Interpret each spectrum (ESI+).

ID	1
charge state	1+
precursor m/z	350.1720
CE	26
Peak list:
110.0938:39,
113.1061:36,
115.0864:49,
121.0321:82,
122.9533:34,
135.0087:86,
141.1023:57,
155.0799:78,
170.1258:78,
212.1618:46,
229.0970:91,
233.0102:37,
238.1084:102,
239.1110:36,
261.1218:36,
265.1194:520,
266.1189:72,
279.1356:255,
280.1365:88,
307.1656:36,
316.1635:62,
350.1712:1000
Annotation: Low-mass fragments fit 155.0799 C7H11N2O2+, 113.1061 C6H13N2+. No formula scored well. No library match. Retention 15.8 min.

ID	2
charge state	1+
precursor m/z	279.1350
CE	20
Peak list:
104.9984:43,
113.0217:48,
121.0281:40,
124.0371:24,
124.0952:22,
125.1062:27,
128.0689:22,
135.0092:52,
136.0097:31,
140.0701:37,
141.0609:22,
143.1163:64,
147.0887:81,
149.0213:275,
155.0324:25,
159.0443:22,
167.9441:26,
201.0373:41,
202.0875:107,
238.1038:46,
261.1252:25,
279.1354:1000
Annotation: Low-mass fragments fit 143.1163 C7H15N2O+, 128.0689 C6H10NO2+, 125.1062 C7H13N2+. No formula scored well. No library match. Retention 15.8 min.

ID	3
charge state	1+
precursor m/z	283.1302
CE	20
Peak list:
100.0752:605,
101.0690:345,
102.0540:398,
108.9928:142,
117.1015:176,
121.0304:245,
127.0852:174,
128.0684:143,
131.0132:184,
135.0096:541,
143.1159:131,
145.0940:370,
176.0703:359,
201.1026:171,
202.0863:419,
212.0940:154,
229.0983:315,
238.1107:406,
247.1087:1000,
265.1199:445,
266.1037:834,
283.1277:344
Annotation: C10H23N2O5S+; most likely C10H22N2O5S as [M+H]+. No structure assigned. Confidence 0.75. Retention 15.9 min.
Assigned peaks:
  m/z 100.0752 C5H10NO+
  m/z 101.0690 C4H9N2O+
  m/z 102.0540 C4H8NO2+
  m/z 117.1015 C5H13N2O+
  m/z 121.0304 C4H9O2S+
  m/z 127.0852 C6H11N2O+
  m/z 128.0684 C6H10NO2+
  m/z 135.0096 C4H7O3S+
  m/z 143.1159 C7H15N2O+
  m/z 229.0983 C10H17N2O2S+ (loss of 3 H2O)
  m/z 247.1087 C10H19N2O3S+ (loss of 2 H2O)
  m/z 265.1199 C10H21N2O4S+ (loss of H2O)
  m/z 266.1037 C10H20NO5S+ (loss of NH3)
  m/z 283.1277 C10H23N2O5S+ (precursor)

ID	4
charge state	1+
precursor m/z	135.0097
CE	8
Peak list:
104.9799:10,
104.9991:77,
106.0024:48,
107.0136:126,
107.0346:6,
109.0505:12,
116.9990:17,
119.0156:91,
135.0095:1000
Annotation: Mass differences fit H2O to 116.9990, CO to 107.0136, CH2O to 104.9991. No formula scored well. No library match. Retention 15.8 min.

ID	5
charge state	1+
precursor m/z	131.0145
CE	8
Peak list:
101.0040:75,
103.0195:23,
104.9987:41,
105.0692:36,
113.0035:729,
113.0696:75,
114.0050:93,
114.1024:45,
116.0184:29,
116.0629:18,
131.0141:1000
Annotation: Mass differences fit H2O to 113.0035, CH2O to 101.0040. No formula scored well. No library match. Retention 15.9 min.

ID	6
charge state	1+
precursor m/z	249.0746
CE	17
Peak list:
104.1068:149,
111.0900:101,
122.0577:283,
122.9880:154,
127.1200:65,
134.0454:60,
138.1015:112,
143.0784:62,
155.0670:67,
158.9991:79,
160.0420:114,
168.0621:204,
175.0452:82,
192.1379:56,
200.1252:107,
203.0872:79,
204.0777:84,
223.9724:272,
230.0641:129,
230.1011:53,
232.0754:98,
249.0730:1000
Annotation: Low-mass fragments fit 138.1015 C7H12N3+. No formula scored well. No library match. Retention 15.8 min.

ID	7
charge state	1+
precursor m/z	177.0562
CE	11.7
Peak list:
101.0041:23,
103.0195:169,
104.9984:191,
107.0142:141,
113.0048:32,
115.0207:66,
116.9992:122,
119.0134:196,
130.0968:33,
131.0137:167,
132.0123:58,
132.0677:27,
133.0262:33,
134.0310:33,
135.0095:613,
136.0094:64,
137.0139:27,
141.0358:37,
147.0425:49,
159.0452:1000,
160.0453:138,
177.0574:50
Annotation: Probably not a sample metabolite as such: aluminium adduct ion, AlC5H12NO4+. Confidence 0.73. Retention 15.9 min.

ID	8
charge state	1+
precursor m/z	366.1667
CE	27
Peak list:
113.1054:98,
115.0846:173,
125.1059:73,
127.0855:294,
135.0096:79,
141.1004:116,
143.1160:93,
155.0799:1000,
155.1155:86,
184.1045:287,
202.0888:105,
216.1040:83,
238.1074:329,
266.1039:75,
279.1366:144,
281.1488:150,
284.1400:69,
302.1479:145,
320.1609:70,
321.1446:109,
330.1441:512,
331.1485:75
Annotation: Mass differences fit 2 H2O to 330.1441, CH3NO to 321.1446. Low-mass fragments fit 155.0799 C7H11N2O2+, 143.1160 C7H15N2O+, 141.1004 C7H13N2O+, 127.0855 C6H11N2O+, 125.1059 C7H13N2+. No formula scored well. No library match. Retention 15.9 min.

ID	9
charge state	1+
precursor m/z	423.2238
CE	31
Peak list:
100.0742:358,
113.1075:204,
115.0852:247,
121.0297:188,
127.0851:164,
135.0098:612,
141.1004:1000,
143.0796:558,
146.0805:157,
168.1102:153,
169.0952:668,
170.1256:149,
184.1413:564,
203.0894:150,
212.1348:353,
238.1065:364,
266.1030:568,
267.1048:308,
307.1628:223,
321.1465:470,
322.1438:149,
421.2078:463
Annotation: Low-mass fragments fit 169.0952 C8H13N2O2+, 141.1004 C7H13N2O+, 127.0851 C6H11N2O+, 115.0852 C5H11N2O+, 100.0742 C5H10NO+. No formula scored well. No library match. Retention 16.0 min.

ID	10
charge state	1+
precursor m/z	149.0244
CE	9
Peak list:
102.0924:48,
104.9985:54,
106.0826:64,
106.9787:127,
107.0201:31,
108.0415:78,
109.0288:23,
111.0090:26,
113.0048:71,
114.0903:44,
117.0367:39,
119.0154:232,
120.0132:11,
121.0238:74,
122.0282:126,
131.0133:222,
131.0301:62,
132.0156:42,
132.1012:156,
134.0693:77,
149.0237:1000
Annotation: Mass differences fit H2O to 131.0133. No formula scored well. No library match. Retention 15.9 min.

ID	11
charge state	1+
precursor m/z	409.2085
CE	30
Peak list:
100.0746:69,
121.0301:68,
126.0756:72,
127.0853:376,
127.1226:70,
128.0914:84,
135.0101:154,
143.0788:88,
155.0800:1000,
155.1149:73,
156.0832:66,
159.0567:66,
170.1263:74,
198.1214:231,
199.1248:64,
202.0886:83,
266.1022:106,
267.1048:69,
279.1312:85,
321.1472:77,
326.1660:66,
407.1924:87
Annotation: Low-mass fragments fit 155.0800 C7H11N2O2+, 127.0853 C6H11N2O+, 100.0746 C5H10NO+. Tentative formulas, best first: C16H33N4O6S+ (61% of fragment height). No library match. Retention 15.8 min.

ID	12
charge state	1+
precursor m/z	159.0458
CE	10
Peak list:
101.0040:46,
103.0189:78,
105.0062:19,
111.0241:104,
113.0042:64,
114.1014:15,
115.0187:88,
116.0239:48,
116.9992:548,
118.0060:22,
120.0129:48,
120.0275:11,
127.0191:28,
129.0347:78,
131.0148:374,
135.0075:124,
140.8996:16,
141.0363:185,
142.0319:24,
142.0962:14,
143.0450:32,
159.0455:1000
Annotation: Mass differences fit C2H4 to 131.0148, CH2O to 129.0347, C3H6 to 116.9992, C2H6O to 113.0042. No formula scored well. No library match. Retention 15.7 min.

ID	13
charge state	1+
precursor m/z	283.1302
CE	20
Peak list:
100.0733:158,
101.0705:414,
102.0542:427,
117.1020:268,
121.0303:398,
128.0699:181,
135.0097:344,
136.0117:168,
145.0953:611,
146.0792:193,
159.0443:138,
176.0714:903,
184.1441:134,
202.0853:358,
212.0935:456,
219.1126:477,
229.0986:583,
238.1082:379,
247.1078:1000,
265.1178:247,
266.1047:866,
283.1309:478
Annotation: C10H23N2O5S+; most likely C10H22N2O5S as [M+H]+. No structure assigned. Confidence 0.76. Retention 15.7 min.
Assigned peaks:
  m/z 101.0705 C4H9N2O+
  m/z 102.0542 C4H8NO2+
  m/z 117.1020 C5H13N2O+
  m/z 121.0303 C4H9O2S+
  m/z 128.0699 C6H10NO2+
  m/z 135.0097 C4H7O3S+
  m/z 145.0953 C6H13N2O2+
  m/z 146.0792 C6H12NO3+
  m/z 176.0714 C7H14NO2S+
  m/z 212.0935 C7H18NO4S+ (loss of C3H5NO)
  m/z 229.0986 C10H17N2O2S+ (loss of 3 H2O)
  m/z 238.1082 C9H20NO4S+ (loss of CH3NO)
  m/z 247.1078 C10H19N2O3S+ (loss of 2 H2O)
  m/z 283.1309 C10H23N2O5S+ (precursor)

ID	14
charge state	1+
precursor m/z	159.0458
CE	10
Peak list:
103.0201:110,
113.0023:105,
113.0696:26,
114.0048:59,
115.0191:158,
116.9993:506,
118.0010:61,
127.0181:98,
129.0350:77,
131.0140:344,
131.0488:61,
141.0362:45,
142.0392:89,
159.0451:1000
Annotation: Mass differences fit C2H4 to 131.0140, CH2O to 129.0350, C3H6 to 116.9993. Low-mass fragments fit 113.0696 C5H9N2O+. No formula scored well. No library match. Retention 15.9 min.

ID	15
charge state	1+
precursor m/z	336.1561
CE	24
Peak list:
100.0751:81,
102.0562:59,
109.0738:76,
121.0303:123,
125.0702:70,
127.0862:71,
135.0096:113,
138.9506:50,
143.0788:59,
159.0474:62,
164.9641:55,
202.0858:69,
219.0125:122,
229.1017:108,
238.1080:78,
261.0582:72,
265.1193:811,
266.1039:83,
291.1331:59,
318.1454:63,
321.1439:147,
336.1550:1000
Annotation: Low-mass fragments fit 100.0751 C5H10NO+. Tentative formulas, best first: C13H26N3O5S+ (44% of fragment height). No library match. Retention 15.8 min.

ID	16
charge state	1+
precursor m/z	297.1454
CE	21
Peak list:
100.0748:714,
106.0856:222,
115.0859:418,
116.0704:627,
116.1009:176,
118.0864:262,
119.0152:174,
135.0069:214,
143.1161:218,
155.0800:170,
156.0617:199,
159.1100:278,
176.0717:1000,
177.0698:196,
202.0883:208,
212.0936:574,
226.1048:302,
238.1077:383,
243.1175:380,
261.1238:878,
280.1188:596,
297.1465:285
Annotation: Mass differences fit NH3 to 280.1188, 2 H2O to 261.1238. Tentative formulas, best first: C11H25N2O5S+ (57% of fragment height). The first would be C11H24N2O5S as [M+H]+. Under C11H25N2O5S+: peaks explained: 280.1188 C11H22NO5S+, 261.1238 C11H21N2O3S+, 238.1077 C9H20NO4S+, 212.0936 C7H18NO4S+, 202.0883 C9H16NO2S+, 176.0717 C7H14NO2S+, 155.0800 C7H11N2O2+, 143.1161 C7H15N2O+, 119.0152 C4H7O2S+, 116.0704 C5H10NO2+, 115.0859 C5H11N2O+, 106.0856 C4H12NO2+, 100.0748 C5H10NO+. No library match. Retention 15.8 min.

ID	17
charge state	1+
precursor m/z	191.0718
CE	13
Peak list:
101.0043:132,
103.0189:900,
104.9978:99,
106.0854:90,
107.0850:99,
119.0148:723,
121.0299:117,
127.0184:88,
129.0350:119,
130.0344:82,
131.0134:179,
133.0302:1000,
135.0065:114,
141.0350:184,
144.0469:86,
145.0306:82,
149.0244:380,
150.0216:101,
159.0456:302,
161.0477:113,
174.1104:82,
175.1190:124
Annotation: Mass differences fit CH4O to 159.0456, C3H6 to 149.0244. No formula scored well. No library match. Retention 15.9 min.

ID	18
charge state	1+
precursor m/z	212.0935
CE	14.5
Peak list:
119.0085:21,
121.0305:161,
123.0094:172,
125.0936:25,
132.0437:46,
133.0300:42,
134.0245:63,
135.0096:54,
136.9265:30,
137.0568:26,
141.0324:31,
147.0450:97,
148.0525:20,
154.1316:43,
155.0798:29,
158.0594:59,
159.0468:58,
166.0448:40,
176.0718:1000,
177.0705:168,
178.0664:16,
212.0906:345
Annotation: Mass differences fit 2 H2O to 176.0718, C3H9NO2 to 121.0305. Tentative formulas, best first: C7H18NO4S+ (41% of fragment height). The first would be C7H17NO4S as [M+H]+. Under C7H18NO4S+: fragments: 176.0718 C7H14NO2S+, 159.0468 C7H11O2S+, 147.0450 C6H11O2S+, 135.0096 C4H7O3S+, 133.0300 C5H9O2S+, 123.0094 C3H7O3S+, 121.0305 C4H9O2S+. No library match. Retention 15.7 min.

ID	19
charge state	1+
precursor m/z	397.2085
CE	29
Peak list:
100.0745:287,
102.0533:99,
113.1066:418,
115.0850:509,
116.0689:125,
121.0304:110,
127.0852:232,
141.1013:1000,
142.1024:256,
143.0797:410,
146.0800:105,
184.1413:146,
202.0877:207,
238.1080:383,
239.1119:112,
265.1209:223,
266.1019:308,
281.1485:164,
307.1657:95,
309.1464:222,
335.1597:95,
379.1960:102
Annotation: Mass differences fit H2O to 379.1960. Low-mass fragments fit 146.0800 C6H12NO3+, 143.0797 C6H11N2O2+, 127.0852 C6H11N2O+, 115.0850 C5H11N2O+, 113.1066 C6H13N2+, 100.0745 C5H10NO+. No formula scored well. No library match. Retention 15.8 min.

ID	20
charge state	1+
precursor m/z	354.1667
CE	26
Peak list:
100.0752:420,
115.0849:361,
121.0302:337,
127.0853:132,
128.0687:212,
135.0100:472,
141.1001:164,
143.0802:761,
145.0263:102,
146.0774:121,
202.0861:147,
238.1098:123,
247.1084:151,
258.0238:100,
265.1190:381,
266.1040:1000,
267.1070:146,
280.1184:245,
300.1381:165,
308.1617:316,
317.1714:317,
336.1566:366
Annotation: Mass differences fit CH2O2 to 308.1617. Low-mass fragments fit 143.0802 C6H11N2O2+, 127.0853 C6H11N2O+. No formula scored well. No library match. Retention 15.9 min.

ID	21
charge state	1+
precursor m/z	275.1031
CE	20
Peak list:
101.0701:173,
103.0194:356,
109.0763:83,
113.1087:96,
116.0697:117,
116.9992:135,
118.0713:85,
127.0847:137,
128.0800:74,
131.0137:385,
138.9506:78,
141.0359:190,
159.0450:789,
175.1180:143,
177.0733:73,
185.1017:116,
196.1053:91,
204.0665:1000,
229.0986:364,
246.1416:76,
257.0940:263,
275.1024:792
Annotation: Low-mass fragments fit 116.0697 C5H10NO2+, 101.0701 C4H9N2O+. No formula scored well. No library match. Retention 15.8 min.

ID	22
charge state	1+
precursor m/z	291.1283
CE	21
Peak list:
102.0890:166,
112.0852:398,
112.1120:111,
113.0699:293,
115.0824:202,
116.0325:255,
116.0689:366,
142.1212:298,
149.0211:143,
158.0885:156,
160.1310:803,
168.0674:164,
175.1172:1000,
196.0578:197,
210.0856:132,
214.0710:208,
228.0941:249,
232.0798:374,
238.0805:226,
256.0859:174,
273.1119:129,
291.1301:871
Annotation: Low-mass fragments fit 142.1212 C8H16NO+, 113.0699 C5H9N2O+. No formula scored well. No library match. Retention 15.8 min.

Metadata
Organism or sample type: Homo sapiens
Mass spectrometer: Agilent 6550 QTOF
This injection: material: follicular fluid; method: HILIC positive mode; clinical group: unexplained infertility; fertility status: UI; sample source: Follicular fluid
Project: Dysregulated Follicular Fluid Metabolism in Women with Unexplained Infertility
